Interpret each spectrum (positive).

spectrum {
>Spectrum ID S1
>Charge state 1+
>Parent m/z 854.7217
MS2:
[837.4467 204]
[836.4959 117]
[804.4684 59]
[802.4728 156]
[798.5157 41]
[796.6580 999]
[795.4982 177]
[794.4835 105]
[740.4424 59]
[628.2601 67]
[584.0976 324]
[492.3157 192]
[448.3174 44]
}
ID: Tentative composition C54H96NO6+. Eluted at 17.5 min.

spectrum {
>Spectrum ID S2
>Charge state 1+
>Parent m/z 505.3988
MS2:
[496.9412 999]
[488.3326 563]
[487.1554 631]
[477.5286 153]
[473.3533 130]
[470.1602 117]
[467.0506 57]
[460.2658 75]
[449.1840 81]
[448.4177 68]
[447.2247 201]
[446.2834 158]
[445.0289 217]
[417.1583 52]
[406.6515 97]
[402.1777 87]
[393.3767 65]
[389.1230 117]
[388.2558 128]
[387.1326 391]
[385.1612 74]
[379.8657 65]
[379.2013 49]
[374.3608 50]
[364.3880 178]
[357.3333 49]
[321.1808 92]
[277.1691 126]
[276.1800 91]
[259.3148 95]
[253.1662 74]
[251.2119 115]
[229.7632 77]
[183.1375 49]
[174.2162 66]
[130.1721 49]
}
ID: Tentative composition C30H53N2O4+. A better scan would help confirm this. Much of the strong signal is not assigned to this ion. Eluted at 19.9 min.

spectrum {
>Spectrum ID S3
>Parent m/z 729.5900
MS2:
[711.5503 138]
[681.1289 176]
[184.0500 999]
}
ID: Likely formula C41H81N2O6P ([M+H]+, ion C41H82N2O6P+). A better scan would help confirm this. Estimated probability 0.77. Eluted at 18.7 min.

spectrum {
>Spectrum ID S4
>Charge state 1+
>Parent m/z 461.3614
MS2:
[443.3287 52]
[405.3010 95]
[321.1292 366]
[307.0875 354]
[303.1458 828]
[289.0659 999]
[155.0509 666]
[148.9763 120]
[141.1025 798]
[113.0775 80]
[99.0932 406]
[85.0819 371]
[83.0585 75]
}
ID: Ion formula C29H49O4+; adduct and structure open. A better scan would help confirm this. Much of the strong signal is not assigned to this ion. Eluted at 18.3 min.

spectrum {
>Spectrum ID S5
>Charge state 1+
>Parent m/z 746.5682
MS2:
[623.4391 75]
[184.0014 999] "C3H7NO6P+"
}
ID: Tentative composition C41H81NO8P+. Estimated probability 0.81. Eluted at 19.5 min.

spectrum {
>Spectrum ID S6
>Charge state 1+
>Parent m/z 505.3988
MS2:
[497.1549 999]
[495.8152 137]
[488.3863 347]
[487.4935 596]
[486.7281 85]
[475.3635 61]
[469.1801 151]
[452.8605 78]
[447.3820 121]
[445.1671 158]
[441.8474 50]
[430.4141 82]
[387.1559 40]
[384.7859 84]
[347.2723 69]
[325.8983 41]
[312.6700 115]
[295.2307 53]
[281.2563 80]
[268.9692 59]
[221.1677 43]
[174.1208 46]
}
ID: Tentative composition C30H53N2O4+. A better scan would help confirm this. Eluted at 18.6 min.

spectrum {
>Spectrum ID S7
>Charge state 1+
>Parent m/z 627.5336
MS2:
[627.5345 390] "C41H71O4+ (precursor)"
[395.3157 103] "C24H43O4+"
[341.3049 999] "C21H41O3+"
[269.2266 57] "C20H29+"
[267.2684 55] "C18H35O+"
[203.1794 204] "C15H23+"
[175.1477 43] "C13H19+"
[171.1173 61] "C13H15+"
[161.1325 56] "C12H17+"
[157.1012 45] "C12H13+"
[147.1168 86] "C11H15+"
[145.1008 41] "C11H13+"
[135.1169 41] "C10H15+"
[133.1012 196] "C10H13+"
[131.0856 99] "C10H11+"
[123.1168 90] "C9H15+"
[121.1011 83] "C9H13+"
[119.0854 249] "C9H11+"
[117.0699 82] "C9H9+"
[111.1167 59] "C8H15+"
[109.1010 170] "C8H13+"
[107.0853 77] "C8H11+"
[105.0696 163] "C8H9+"
[97.1009 109] "C7H13+"
[97.0645 44] "C6H9O+"
[95.0852 311] "C7H11+"
[93.0696 110] "C7H9+"
[91.0539 190] "C7H7+"
}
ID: Tentative composition C41H71O4+. Eluted at 17.6 min.

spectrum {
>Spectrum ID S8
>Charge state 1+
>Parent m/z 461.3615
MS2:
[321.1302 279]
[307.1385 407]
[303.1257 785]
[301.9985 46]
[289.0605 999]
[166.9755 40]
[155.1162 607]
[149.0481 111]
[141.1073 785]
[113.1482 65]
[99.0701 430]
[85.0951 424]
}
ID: Tentative composition C29H49O4+. A better scan would help confirm this. Much of the strong signal is not assigned to this ion. Eluted at 19.2 min.

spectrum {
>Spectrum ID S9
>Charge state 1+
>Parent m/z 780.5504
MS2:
[780.5506 109] "C42H80NNaO8P+ (precursor)"
[721.4774 276] "C39H71NaO8P+ loss of C3H9N"
[597.4848 999]
[575.5033 500] "C37H67O4+"
[465.2369 58] "C23H39NaO6P+"
[146.9817 946] "C2H5NaO4P+"
}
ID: Likely formula C42H80NO8P ([M+Na]+, ion C42H80NNaO8P+). Estimated probability 0.83. Eluted at 19.0 min.

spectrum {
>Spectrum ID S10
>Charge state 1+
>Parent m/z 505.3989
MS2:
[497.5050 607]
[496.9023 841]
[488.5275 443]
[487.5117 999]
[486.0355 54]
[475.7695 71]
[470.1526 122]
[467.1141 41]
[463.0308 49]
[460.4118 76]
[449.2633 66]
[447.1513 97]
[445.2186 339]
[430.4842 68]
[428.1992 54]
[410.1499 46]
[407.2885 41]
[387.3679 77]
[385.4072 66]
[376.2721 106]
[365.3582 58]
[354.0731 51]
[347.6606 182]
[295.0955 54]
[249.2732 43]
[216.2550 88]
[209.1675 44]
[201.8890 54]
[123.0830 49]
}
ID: Tentative composition C30H53N2O4+. A better scan would help confirm this. Much of the strong signal is not assigned to this ion. Eluted at 17.5 min.

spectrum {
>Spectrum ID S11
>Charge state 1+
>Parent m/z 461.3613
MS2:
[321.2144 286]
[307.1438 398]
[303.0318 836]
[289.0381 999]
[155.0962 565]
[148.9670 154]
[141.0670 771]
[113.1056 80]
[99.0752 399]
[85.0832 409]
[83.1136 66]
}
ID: Ion formula C29H49O4+; adduct and structure open. A better scan would help confirm this. Much of the strong signal is not assigned to this ion. Eluted at 17.5 min.

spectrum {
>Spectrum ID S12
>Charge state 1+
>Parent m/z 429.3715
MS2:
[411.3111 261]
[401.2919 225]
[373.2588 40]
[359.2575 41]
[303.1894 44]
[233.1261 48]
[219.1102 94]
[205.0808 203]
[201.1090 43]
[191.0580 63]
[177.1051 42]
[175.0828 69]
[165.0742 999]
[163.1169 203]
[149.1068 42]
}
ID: Ion formula C29H49O2+; adduct and structure open. A better scan would help confirm this. Much of the strong signal is not assigned to this ion. Eluted at 18.9 min.

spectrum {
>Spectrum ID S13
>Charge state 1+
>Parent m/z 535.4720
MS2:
[535.4719 999] "C34H63O4+ (precursor)"
[253.2526 106] "C17H33O+"
[235.2425 22] "C17H31+"
[209.1900 219] "C14H25O+"
[191.1795 128] "C14H23+"
[153.1270 18] "C10H17O+"
[151.1479 19] "C11H19+"
[149.1325 76] "C11H17+"
[139.1119 18] "C9H15O+"
[137.1325 41] "C10H17+"
[135.1169 206] "C10H15+"
[125.1325 15] "C9H17+"
[123.1168 152] "C9H15+"
[121.1011 233] "C9H13+"
[111.1167 91] "C8H15+"
[111.0803 21] "C7H11O+"
[109.1011 340] "C8H13+"
[107.0854 60] "C8H11+"
[99.0803 15] "C6H11O+"
[97.1010 187] "C7H13+"
[95.0853 328] "C7H11+"
[93.0696 55] "C7H9+"
}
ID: Tentative composition C34H63O4+. Eluted at 18.0 min.

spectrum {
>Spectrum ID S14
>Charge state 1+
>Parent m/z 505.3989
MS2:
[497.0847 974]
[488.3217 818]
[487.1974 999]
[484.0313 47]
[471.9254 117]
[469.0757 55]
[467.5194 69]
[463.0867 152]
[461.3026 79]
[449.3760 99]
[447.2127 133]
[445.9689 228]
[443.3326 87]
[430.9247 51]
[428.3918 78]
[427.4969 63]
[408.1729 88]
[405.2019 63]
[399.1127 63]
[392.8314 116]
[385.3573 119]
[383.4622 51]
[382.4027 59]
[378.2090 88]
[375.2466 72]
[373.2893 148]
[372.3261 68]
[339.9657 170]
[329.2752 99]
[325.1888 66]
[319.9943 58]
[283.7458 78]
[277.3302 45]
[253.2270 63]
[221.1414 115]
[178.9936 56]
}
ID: Tentative composition C30H53N2O4+. A better scan would help confirm this. Much of the strong signal is not assigned to this ion. Eluted at 18.1 min.

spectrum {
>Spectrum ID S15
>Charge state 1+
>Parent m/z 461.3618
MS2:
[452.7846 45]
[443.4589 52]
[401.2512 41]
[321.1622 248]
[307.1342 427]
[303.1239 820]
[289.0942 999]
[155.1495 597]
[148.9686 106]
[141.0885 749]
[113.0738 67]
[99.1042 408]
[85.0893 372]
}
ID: Ion formula C29H49O4+; adduct and structure open. A better scan would help confirm this. Much of the strong signal is not assigned to this ion. Eluted at 19.8 min.

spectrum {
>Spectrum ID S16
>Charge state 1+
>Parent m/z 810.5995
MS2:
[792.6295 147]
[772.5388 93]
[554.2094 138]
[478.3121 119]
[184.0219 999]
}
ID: Tentative composition C46H85NO8P+. Eluted at 20.1 min.

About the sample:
Mass spectrometer: LTQ Velos ETD
Run type: pooled QC
Method: lipidomics LC-MS/MS positive mode
Data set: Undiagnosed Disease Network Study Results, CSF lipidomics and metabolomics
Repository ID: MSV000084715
